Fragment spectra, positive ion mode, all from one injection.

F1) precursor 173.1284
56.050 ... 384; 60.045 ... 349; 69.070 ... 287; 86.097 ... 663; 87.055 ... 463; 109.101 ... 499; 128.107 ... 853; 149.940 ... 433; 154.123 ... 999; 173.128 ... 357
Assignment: The ion is C8H17N2O2+. Estimated probability 0.99. tR 2.6 min.
Fragment ions: 56.050 C3H6N+ (C5H11NO2 lost); 60.045 C2H6NO+ (C6H11NO lost); 69.070 C5H9+ (C3H8N2O2 lost); 86.097 C5H12N+ (C3H5NO2 lost); 87.055 C3H7N2O+ (C5H10O lost); 128.107 C7H14NO+ (CH3NO lost); 173.128 C8H17N2O2+ precursor

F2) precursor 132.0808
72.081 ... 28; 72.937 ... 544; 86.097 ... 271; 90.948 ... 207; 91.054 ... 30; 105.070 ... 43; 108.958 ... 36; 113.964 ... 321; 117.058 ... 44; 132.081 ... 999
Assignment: Tentative composition C9H10N+. Some main peaks are unassigned, so the spectrum may be mixed. tR 2.7 min.

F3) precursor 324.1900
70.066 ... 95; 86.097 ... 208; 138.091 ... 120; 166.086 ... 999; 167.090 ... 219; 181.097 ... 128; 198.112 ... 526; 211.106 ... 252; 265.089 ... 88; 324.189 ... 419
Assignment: Tentative composition C14H27N3NaO4+. This scan alone may not settle the call. Estimated probability 0.70. tR 2.7 min.
Possible structures for C14H27N3O4 [M+Na]+ (probability): Ile-Ala-Val, CCC(C)C(N)C(=O)NC(C)C(=O)NC(C(=O)O)C(C)C 0.05; Ile-Val-Ala, CCC(C)C(N)C(=O)NC(C(=O)NC(C)C(=O)O)C(C)C 0.03; Ile-Leu-Gly, CCC(C)C(N)C(=O)NC(CC(C)C)C(=O)NCC(=O)O 0.03; not listed 0.89
Fragment ions: 70.066 C4H8N+; 86.097 C5H12N+; 138.091 C8H12NO+ (C6H15N2NaO3 lost); 166.086 C9H12NO2+ (C5H15N2NaO2 lost); 181.097 C9H13N2O2+ (C5H14NNaO2 lost); 198.112 C10H16NO3+ (C4H11N2NaO lost); 211.106 C8H16N2NaO3+ (C6H11NO lost); 324.189 C14H27N3NaO4+ precursor

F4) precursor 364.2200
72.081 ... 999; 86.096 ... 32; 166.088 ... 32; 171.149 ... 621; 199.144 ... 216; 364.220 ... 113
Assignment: [M+Na]+ of C17H31N3O4; probably diprotin A, CCC(C)C(N)C(=O)N1CCCC1C(=O)NC(C(=O)O)C(C)CC or a near isomer. Another ion of the same compound would help confirm this. Estimated probability 0.83. tR 2.8 min.
Fragment ions: 72.081 C4H10N+; 171.149 C9H19N2O+ (C8H12NNaO3 lost); 199.144 C10H19N2O2+ (C7H12NNaO2 lost); 364.220 C17H31N3NaO4+ precursor

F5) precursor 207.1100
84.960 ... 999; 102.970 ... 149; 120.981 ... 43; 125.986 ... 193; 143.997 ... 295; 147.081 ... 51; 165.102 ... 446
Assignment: Ion C11H15N2O2+, likely [M+H]+ of C11H14N2O2; structure open. Some main peaks are unassigned, so the spectrum may be mixed. tR 2.9 min.

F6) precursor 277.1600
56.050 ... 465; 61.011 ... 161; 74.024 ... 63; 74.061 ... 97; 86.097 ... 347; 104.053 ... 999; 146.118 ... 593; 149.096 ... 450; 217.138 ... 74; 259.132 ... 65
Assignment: Small ions: 149.096 C10H13O+, 146.118 C7H16NO2+, 86.097 C5H12N+, 74.061 C3H8NO+, 74.024 C2H4NO2+, 56.050 C3H6N+. tR 3.0 min.

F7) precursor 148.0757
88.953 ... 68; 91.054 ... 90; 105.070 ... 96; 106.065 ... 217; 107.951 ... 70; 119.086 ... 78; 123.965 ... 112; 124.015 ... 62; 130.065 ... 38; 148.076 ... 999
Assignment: The ion is C9H10NO+. tR 3.0 min.

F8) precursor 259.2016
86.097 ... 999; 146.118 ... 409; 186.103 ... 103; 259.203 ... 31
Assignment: Tentatively Leu-leu-ome, COC(=O)C(CC(C)C)NC(=O)C(N)CC(C)C or a related isomer (C13H26N2O3, [M+H]+). Estimated probability 0.52. tR 3.1 min.
Possible structures for C13H26N2O3 [M+H]+ (probability): Leu-leu-ome, COC(=O)C(CC(C)C)NC(=O)C(N)CC(C)C 0.52; not listed 0.48
Fragment ions: 86.097 C5H12N+ (C8H15NO3 lost); 146.118 C7H16NO2+ (C6H11NO lost); 259.203 C13H27N2O3+ precursor

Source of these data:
Organism: Rattus norvegicus
MS platform: Q Exactive
Preparation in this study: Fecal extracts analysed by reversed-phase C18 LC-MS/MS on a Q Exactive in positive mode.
Treatment: prebiotic diet
Setting: chronic disruption of rhythms
Material: feces
Study: ONR Primary - Rat - fecal
Tags: ONR, Stool, metabolomics, sleep, GNPS
